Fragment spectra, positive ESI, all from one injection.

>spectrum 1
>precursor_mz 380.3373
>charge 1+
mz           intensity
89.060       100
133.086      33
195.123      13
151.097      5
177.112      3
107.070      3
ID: [M+NH4]+ of C20H42O5; a weak lead is 3,6,9,12-Tetraoxatetracosan-1-ol, CCCCCCCCCCCCOCCOCCOCCOCCO or something close to it. Class: Organooxygen compounds. Observed at 815 s.
Annotated peaks: 151.097 C6H15O4+ | 195.123 C8H19O5+ (loss of C12H27N)
Candidates for C20H42O5 [M+NH4]+, with the chance of each: 3,6,9,12-Tetraoxatetracosan-1-ol, CCCCCCCCCCCCOCCOCCOCCOCCO, p=0.68 | 2-[2-[2-(2-dodecan-2-yloxyethoxy)ethoxy]ethoxy]ethanol, CCCCCCCCCCC(C)OCCOCCOCCOCCO, p=0.09 | 2-[2-[2-(2-dodecan-3-yloxyethoxy)ethoxy]ethoxy]ethanol, CCCCCCCCCC(CC)OCCOCCOCCOCCO, p=0.06 | other, p=0.17

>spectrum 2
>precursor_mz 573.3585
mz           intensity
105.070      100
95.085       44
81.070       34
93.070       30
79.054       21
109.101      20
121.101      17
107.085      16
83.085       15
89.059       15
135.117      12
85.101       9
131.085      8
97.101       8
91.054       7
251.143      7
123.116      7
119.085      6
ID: Tentative formulas, best first: C37H49O5+ 0.76. Under C37H49O5+: peaks explained: 251.143 C18H19O+, 135.117 C10H15+, 131.085 C10H11+, 123.116 C9H15+, 121.101 C9H13+, 119.085 C9H11+, 109.101 C8H13+, 107.085 C8H11+, 105.070 C8H9+, 97.101 C7H13+, 95.085 C7H11+, 93.070 C7H9+, 91.054 C7H7+, 85.101 C6H13+, 83.085 C6H11+, 81.070 C6H9+, 79.054 C6H7+. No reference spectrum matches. Observed at 816 s.

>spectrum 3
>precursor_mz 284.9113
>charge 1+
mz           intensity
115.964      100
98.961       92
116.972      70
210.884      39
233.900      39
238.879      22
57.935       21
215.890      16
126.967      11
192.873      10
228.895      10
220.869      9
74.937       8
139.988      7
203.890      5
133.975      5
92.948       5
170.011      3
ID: Reads as inorganic or metal-containing ion. Observed at 817 s.

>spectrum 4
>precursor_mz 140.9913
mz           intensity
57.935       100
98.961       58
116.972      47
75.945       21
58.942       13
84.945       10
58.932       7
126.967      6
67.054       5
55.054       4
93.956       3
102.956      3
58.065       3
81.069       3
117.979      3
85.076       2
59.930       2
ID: Reads as inorganic or metal-containing ion. Observed at 817 s.

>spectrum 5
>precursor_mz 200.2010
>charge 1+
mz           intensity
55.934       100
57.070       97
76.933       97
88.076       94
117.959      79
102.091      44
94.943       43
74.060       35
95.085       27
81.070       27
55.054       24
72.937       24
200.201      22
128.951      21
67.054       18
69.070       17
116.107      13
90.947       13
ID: Ion C12H26NO+, likely [M+H]+ of C12H25NO; structure open. Observed at 818 s.
Annotated peaks: 55.054 C4H7+ (loss of C8H19NO) | 57.070 C4H9+ (loss of C8H17NO) | 67.054 C5H7+ (loss of C7H19NO) | 69.070 C5H9+ (loss of C7H17NO) | 74.060 C3H8NO+ (loss of C9H18) | 81.070 C6H9+ (loss of C6H17NO) | 88.076 C4H10NO+ (loss of C8H16) | 95.085 C7H11+ (loss of C5H15NO) | 102.091 C5H12NO+ (loss of C7H14) | 116.107 C6H14NO+ (loss of C6H12) | 200.201 precursor
Candidates for C12H25NO [M+H]+, with the chance of each: Dodecanamide, CCCCCCCCCCCC(N)=O, p=0.21 | other, p=0.79

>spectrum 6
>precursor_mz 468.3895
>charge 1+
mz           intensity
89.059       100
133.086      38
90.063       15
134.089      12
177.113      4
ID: Ion C24H54NO7+, likely [M+NH4]+ of C24H50O7; structure open. Class: Organooxygen compounds. Observed at 819 s.
Candidates for C24H50O7 [M+NH4]+, with the chance of each: Hexaethylene glycol monododecyl ether, CCCCCCCCCCCCOCCOCCOCCOCCOCCOCCO, p=0.19 | CCCCCCCCCCC(C)OCCOCCOCCOCCOCCOCCO (in silico), p=0.06 | CCCCCCCC(CCCC)OCCOCCOCCOCCOCCOCCO, p=0.06 | CCCCCCCCCC(CC)OCCOCCOCCOCCOCCOCCO (in silico), p=0.03 | other, p=0.66

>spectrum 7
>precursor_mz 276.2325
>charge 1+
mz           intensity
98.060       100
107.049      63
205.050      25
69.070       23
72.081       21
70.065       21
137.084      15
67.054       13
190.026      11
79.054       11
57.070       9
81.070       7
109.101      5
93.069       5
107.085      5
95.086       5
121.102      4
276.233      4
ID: Tentatively the lipid FA 14:3 amide of pyrrolidine (C18H29NO, [M+H]+). Observed at 819 s.
Annotated peaks: 57.070 C4H9+ | 67.054 C5H7+ | 69.070 C5H9+ | 70.065 C4H8N+ | 72.081 C4H10N+ | 79.054 C6H7+ (loss of C12H23NO) | 81.070 C6H9+ (loss of C12H21NO) | 93.069 C7H9+ (loss of C11H21NO) | 95.086 C7H11+ (loss of C11H19NO) | 98.060 C5H8NO+ (loss of C13H22) | 107.049 C7H7O+ (loss of C11H23N) | 107.085 C8H11+ (loss of C10H19NO) | 109.101 C8H13+ (loss of C10H17NO) | 121.102 C9H13+ (loss of C9H17NO) | 137.084 C8H11NO+• | 276.233 precursor

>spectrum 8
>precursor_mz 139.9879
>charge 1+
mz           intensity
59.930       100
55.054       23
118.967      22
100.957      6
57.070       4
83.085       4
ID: Reads as inorganic or metal-containing ion. A better scan would help confirm this. Observed at 821 s.

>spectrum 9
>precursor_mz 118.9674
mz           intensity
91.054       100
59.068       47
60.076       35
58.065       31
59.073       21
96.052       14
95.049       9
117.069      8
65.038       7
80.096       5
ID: Formula: undetermined. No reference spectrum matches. Observed at 823 s.

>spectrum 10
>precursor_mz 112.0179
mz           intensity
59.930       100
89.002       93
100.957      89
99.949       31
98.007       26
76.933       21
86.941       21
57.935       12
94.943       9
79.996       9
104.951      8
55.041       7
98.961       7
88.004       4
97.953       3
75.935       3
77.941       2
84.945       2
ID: Reads as inorganic or metal-containing ion. Observed at 823 s.

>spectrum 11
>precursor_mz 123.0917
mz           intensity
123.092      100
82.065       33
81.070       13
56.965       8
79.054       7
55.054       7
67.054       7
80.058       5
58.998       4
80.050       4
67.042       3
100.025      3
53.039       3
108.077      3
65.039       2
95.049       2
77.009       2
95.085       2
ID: Tentative formulas, best first: C7H11N2+ 0.69. If right, neutral C7H10N2, [M+H]+. Under C7H11N2+: peaks explained: 82.065 C5H8N+, 81.070 C6H9+, 80.050 C5H6N+, 79.054 C6H7+, 67.054 C5H7+, 65.039 C5H5+, 55.054 C4H7+, 53.039 C4H5+. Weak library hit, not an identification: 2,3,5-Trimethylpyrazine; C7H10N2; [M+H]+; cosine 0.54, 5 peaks. Observed at 824 s.

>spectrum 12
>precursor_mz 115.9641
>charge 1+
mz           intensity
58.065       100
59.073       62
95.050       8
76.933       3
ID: Likely nickel adduct ion: NiC2H4NO+. A better scan would help confirm this. Observed at 829 s.

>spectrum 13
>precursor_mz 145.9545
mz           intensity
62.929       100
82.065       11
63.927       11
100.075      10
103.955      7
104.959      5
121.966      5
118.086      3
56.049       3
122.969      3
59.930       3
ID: Formula: undetermined. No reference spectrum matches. Observed at 829 s.

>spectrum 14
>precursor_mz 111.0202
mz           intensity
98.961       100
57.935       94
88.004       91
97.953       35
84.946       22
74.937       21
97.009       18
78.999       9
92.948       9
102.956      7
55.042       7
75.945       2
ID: Reads as inorganic or metal-containing ion. Observed at 832 s.

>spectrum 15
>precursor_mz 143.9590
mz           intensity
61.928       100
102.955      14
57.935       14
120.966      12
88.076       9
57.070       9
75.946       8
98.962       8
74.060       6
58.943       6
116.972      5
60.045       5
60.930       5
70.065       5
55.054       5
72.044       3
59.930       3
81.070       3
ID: Reads as inorganic or metal-containing ion. Observed at 832 s.

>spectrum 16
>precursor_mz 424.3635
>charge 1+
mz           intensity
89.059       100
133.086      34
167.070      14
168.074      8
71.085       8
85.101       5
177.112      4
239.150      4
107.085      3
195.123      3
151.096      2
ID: Likely Laureth-5, CCCCCCCCCCCCOCCOCCOCCOCCOCCO or a close isomer (C22H46O6, [M+NH4]+). Class: Organooxygen compounds. Observed at 835 s.
Annotated peaks: 71.085 C5H11+ | 85.101 C6H13+
Candidates for C22H46O6 [M+NH4]+, with the chance of each: Laureth-5, CCCCCCCCCCCCOCCOCCOCCOCCOCCO, p=0.43 | other, p=0.57

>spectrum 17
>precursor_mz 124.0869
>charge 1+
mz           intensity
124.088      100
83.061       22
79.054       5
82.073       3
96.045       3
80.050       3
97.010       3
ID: Fragments with one fitting formula: 83.061 C4H7N2+, 79.054 C6H7+. Tentative formulas, best first: C6H10N3+ 0.25. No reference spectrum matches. Observed at 837 s.

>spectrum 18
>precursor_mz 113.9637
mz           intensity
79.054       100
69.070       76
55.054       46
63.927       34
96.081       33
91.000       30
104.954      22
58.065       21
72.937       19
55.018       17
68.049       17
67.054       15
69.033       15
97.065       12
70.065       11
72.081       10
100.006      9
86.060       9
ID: Formula: undetermined. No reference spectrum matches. Observed at 838 s.

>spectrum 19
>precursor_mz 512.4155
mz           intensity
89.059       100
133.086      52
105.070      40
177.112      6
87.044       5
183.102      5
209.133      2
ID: [M+NH4]+ of C26H54O8; a weak lead is Dodecylheptaglycol, CCCCCCCCCCCCOCCOCCOCCOCCOCCOCCOCCO or something close to it. Observed at 840 s.
Annotated peaks: 87.044 C4H7O2+ | 89.059 C4H9O2+ | 105.070 C8H9+ | 133.086 C6H13O3+ | 177.112 C8H17O4+ | 183.102 C10H15O3+
Candidates for C26H54O8 [M+NH4]+, with the chance of each: Dodecylheptaglycol, CCCCCCCCCCCCOCCOCCOCCOCCOCCOCCOCCO, p=0.56 | other, p=0.44

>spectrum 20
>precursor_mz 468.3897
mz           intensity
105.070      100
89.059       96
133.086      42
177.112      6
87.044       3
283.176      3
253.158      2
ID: [M+NH4]+ of C24H50O7; a weak lead is Hexaethylene glycol monododecyl ether, CCCCCCCCCCCCOCCOCCOCCOCCOCCOCCO or something close to it. Observed at 841 s.
Annotated peaks: 105.070 C8H9+
Candidates for C24H50O7 [M+NH4]+, with the chance of each: Hexaethylene glycol monododecyl ether, CCCCCCCCCCCCOCCOCCOCCOCCOCCOCCO, p=0.61 | other, p=0.39

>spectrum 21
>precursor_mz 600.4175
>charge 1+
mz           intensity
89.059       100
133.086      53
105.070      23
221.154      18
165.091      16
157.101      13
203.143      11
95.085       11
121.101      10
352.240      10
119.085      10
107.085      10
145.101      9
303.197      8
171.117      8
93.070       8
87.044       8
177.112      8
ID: Fragments with one fitting formula: 171.117 C13H15+, 165.091 C10H13O2+, 157.101 C12H13+, 145.101 C11H13+, 133.086 C6H13O3+, 121.101 C9H13+, 119.085 C9H11+, 107.085 C8H11+, 105.070 C8H9+, 95.085 C7H11+, 93.070 C7H9+, 89.059 C4H9O2+, 87.044 C4H7O2+. Formula: undetermined. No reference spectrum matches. Observed at 842 s.

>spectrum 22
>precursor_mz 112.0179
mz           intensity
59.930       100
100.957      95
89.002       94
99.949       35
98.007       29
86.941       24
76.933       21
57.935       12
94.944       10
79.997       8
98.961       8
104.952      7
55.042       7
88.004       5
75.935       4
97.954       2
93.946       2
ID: Reads as inorganic or metal-containing ion. Observed at 846 s.

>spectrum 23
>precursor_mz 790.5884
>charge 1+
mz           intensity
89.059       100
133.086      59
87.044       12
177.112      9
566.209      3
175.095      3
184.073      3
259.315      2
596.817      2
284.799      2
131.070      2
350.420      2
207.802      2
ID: Best ion formula, uncertain: C39H84NO14+. Observed at 846 s.
Annotated peaks: 87.044 C4H7O2+ | 89.059 C4H9O2+ | 133.086 C6H13O3+ | 177.112 C8H17O4+
Candidates for C39H80O14 [M+NH4]+, with the chance of each: CCCCCCCCCCCCCOCCOCCOCCOCCOCCOCCOCCOCCOCCOCCOCCOCCOCCO, p=0.47 | other, p=0.53

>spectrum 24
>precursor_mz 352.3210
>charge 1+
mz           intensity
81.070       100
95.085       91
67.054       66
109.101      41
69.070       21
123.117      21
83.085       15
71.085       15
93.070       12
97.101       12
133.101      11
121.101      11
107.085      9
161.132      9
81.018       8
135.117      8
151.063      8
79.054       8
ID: Ion C22H42NO2+, likely [M+NH4]+ of C22H38O2; structure open. Class: Fatty Acyls. Observed at 847 s.
Annotated peaks: 67.054 C5H7+ | 69.070 C5H9+ | 71.085 C5H11+ | 79.054 C6H7+ | 81.070 C6H9+ | 83.085 C6H11+ | 93.070 C7H9+ | 95.085 C7H11+ | 97.101 C7H13+ | 107.085 C8H11+ | 109.101 C8H13+ | 121.101 C9H13+ | 123.117 C9H15+ | 133.101 C10H13+ | 135.117 C10H15+ | 161.132 C12H17+ (loss of C10H25NO2)

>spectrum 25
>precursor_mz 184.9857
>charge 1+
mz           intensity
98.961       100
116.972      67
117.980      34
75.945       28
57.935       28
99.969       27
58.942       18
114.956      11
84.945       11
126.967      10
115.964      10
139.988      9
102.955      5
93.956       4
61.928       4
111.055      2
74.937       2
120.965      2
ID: Reads as inorganic or metal-containing ion. Observed at 849 s.

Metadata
Species: Piper
Acquired on: Orbitrap ID-X
Preparation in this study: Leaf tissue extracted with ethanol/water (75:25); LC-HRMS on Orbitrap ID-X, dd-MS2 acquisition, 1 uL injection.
Extract: ethanol/water 75:25
Material: leaf
Method: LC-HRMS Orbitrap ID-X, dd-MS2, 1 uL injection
Project: Piper Plants LC-HRMS Screening
Repository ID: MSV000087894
